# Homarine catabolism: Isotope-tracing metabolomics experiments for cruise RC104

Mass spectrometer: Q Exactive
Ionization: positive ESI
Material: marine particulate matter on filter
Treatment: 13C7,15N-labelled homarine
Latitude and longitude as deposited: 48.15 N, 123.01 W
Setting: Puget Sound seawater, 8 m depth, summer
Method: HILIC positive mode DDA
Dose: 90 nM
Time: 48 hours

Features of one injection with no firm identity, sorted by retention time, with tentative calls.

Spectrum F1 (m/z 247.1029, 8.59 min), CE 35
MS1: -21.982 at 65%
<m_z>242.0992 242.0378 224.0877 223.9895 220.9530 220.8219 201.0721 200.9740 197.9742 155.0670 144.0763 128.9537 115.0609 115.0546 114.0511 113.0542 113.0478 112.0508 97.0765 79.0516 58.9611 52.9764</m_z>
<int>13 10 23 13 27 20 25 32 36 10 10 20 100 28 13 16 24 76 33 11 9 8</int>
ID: Precursor loses C5H8O4 to 115.0609. By mass alone: 112.0508 C4H6N3O+. No formula scored well. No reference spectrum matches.

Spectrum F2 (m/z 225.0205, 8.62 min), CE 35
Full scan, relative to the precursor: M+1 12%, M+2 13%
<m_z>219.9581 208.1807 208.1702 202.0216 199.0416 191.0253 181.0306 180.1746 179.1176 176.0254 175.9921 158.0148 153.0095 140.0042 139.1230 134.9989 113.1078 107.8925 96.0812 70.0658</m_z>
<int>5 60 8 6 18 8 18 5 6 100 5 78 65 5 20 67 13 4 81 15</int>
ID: Precursor loses CO2 to 181.0306. No formula scored well. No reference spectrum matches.

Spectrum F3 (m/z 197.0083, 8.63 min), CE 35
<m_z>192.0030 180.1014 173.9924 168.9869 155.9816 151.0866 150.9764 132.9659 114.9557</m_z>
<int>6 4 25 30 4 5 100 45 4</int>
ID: Reads as inorganic or metal-containing ion.

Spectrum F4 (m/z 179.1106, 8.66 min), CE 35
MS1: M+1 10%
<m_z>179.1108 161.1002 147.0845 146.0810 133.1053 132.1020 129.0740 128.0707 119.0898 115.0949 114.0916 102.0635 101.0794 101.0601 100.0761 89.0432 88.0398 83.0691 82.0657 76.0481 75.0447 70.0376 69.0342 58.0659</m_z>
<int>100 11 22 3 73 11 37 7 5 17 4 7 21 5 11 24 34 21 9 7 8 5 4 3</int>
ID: Ion formula C7H16NO4+; adduct and structure open. What was isolated is the M+1 isotope of that ion.

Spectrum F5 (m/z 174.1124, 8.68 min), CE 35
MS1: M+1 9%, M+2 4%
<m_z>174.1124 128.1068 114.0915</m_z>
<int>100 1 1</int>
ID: Ion formula C8H16NO3+; adduct and structure open. A better scan would help confirm this.
Annotated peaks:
114.0915 C6H12NO+ loss of C2H4O2
128.1068 C7H14NO+ loss of CH2O2
174.1124 C8H16NO3+ precursor
Ranked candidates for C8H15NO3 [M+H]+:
methyl 2-amino-5-methyl-3-oxohexanoate, COC(=O)C(N)C(=O)CC(C)C, p=9%
3,4-dihydroxy-3-methyl-5-propan-2-ylpyrrolidin-2-one, CC(C)C1NC(=O)C(C)(O)C1O, p=3%
not listed, p=88%

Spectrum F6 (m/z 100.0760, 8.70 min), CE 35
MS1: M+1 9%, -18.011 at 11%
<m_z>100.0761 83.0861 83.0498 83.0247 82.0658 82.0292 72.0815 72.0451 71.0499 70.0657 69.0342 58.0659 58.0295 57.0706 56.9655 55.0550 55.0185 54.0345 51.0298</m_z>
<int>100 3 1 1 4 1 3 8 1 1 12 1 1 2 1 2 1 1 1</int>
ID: Likely formula C5H9NO ([M+H]+, ion C5H10NO+).
Annotated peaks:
54.0345 C3H4N+ loss of C2H6O
55.0185 C3H3O+ loss of C2H7N
55.0550 C4H7+ loss of CH3NO
57.0706 C4H9+ loss of HNCO
58.0295 C2H4NO+ loss of C3H6
58.0659 C3H8N+ loss of C2H2O
69.0342 C4H5O+ loss of CH5N
70.0657 C4H8N+ loss of CH2O
71.0499 C4H7O+ loss of CH3N
72.0451 C3H6NO+ loss of C2H4
72.0815 C4H10N+ loss of CO
82.0658 C5H8N+ loss of H2O
83.0498 C5H7O+ loss of NH3
100.0761 C5H10NO+ precursor
Ranked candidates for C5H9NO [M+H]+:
Butyl isocyanate, CCCCN=C=O, p=16%
4-ethylazetidin-2-one, CCC1CC(=O)N1, p=7%
not listed, p=77%

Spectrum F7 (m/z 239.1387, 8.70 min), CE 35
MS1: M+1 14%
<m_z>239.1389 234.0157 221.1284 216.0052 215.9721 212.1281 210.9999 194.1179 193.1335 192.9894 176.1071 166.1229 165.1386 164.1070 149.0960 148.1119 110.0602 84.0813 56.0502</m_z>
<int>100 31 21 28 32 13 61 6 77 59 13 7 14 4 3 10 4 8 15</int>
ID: Tentative composition C12H19N2O3+.

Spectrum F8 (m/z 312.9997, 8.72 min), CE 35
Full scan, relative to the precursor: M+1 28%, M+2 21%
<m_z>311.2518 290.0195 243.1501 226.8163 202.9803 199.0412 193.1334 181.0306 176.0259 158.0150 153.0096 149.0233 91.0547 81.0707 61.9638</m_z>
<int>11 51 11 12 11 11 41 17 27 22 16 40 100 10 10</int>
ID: By mass alone: 149.0233 C8H5O3+, 91.0547 C7H7+. Possible markers: 149.0233 (phthalate), 91.0547 (benzyl or tropylium). No formula scored well. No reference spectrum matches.

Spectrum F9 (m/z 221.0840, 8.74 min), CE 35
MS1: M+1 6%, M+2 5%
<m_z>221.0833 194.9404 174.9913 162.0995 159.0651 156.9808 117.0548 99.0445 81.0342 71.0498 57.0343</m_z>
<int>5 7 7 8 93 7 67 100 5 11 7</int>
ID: Likely formula C9H17O4S ([M]+, ion C9H17O4S+).
Annotated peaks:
57.0343 C3H5O+
71.0498 C4H7O+
81.0342 C5H5O+
99.0445 C5H7O2+
117.0548 C5H9O3+
159.0651 C7H11O4+ loss of C2H6S
221.0833 C9H17O4S+ precursor
Ranked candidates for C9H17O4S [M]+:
CC(=O)OC(CC[S+](C)C)CC(=O)O (in silico), p=9%
CC(=O)OCC(C[S+](C)C)OC(C)=O (in silico), p=5%
COC(=O)CC(C[S+](C)C)OC(C)=O (in silico), p=4%
not listed, p=82%

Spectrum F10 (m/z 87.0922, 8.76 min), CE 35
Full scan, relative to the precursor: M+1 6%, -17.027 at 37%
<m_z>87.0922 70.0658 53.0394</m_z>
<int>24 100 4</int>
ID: Likely formula C4H10N2 ([M+H]+, ion C4H11N2+).
Annotated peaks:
70.0658 C4H8N+ loss of NH3
87.0922 C4H11N2+ precursor
Ranked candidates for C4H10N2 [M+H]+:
2-methylprop-1-ene-1,1-diamine, CC(C)=C(N)N, p=11%
1-imino-2-methylpropan-2-amine, CC(C)(N)C=N, p=4%
but-3-ene-1,1-diamine, C=CCC(N)N, p=4%
2-(methylideneamino)propan-2-amine, C=NC(C)(C)N, p=4%
pyrrolidin-3-amine, NC1CCNC1, p=3%
not listed, p=74%

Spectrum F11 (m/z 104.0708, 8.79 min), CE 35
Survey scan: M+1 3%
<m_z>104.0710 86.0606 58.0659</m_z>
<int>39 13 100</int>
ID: [M+H]+ of C4H9NO2; a weak lead is 3-aminoisobutanoic acid, CC(CN)C(=O)O or something close to it.
Annotated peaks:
58.0659 C3H8N+ loss of CH2O2
86.0606 C4H8NO+ loss of H2O
104.0710 C4H10NO2+ precursor
Ranked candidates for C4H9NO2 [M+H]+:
3-aminoisobutanoic acid, CC(CN)C(=O)O, p=35%
not listed, p=65%

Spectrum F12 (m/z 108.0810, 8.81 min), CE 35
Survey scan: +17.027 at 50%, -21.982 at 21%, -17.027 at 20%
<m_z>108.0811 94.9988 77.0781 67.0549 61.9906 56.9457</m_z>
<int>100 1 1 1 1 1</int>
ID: Tentative composition C7H10N+.

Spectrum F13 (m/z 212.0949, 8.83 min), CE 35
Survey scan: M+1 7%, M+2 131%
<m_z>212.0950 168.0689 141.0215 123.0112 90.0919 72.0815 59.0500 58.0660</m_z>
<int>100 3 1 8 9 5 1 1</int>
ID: Ion formula C7H18NO4S+; adduct and structure open. Likely class: Organic sulfonic acids and derivatives.
Annotated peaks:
58.0660 C3H8N+
59.0500 C3H7O+
72.0815 C4H10N+
90.0919 C4H12NO+
123.0112 C3H7O3S+ loss of C4H11NO
141.0215 C3H9O4S+ loss of C4H9N
168.0689 C5H14NO3S+ loss of C2H4O
212.0950 C7H18NO4S+ precursor
Ranked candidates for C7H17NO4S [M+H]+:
C[N+](C)(CCO)CCCS(=O)(=O)[O-], p=30%
not listed, p=70%

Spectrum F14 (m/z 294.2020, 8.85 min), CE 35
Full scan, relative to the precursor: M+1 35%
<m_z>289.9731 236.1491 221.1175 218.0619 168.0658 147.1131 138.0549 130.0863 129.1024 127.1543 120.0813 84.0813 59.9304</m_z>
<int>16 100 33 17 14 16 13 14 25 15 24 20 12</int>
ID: By mass alone: 147.1131 C6H15N2O2+, 130.0863 C6H12NO2+, 129.1024 C6H13N2O+, 120.0813 C8H10N+, 84.0813 C5H10N+. Possible markers: 120.0813 (phenylalanine immonium), 84.0813 (lysine or pipecolate immonium). No formula scored well. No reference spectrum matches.

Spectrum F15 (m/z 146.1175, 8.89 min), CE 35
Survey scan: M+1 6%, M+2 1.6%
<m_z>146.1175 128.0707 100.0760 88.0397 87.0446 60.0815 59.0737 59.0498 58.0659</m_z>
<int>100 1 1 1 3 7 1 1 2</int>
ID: [M]+ of C7H16NO2; best candidate, uncertain: Deoxycarnitine, C[N+](C)(C)CCCC(=O)O. A better scan would help confirm this.
Annotated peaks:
58.0659 C3H8N+ loss of C4H8O2
59.0498 C3H7O+ loss of C4H9NO
60.0815 C3H10N+ loss of C4H6O2
87.0446 C4H7O2+ loss of C3H9N
88.0397 C3H6NO2+ loss of C4H10
100.0760 C5H10NO+ loss of C2H6O
146.1175 C7H16NO2+ precursor
Ranked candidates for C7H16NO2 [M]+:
Deoxycarnitine, C[N+](C)(C)CCCC(=O)O, p=62%
Acetylcholine, CC(=O)OCC[N+](C)(C)C, p=14%
not listed, p=24%

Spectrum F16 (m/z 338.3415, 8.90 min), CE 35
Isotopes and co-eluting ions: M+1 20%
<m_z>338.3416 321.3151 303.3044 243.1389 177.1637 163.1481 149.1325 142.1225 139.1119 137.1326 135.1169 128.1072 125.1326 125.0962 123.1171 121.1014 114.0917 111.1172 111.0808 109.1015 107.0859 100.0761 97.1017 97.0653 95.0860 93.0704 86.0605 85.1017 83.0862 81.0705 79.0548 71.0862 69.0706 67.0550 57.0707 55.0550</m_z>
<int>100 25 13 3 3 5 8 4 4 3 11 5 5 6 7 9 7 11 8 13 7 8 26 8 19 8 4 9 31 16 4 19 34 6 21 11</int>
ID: Likely formula C22H43NO ([M+H]+, ion C22H44NO+). Likely class: Fatty Acyls.
Annotated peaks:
55.0550 C4H7+
57.0707 C4H9+
67.0550 C5H7+
69.0706 C5H9+
71.0862 C5H11+
79.0548 C6H7+
81.0705 C6H9+
83.0862 C6H11+
85.1017 C6H13+
86.0605 C4H8NO+
93.0704 C7H9+
95.0860 C7H11+
97.0653 C6H9O+
97.1017 C7H13+
100.0761 C5H10NO+
107.0859 C8H11+
109.1015 C8H13+
111.0808 C7H11O+
111.1172 C8H15+
114.0917 C6H12NO+
121.1014 C9H13+
123.1171 C9H15+
125.0962 C8H13O+
125.1326 C9H17+
128.1072 C7H14NO+
135.1169 C10H15+
137.1326 C10H17+
139.1119 C9H15O+
142.1225 C8H16NO+
149.1325 C11H17+
163.1481 C12H19+
177.1637 C13H21+
321.3151 C22H41O+ loss of NH3
338.3416 C22H44NO+ precursor
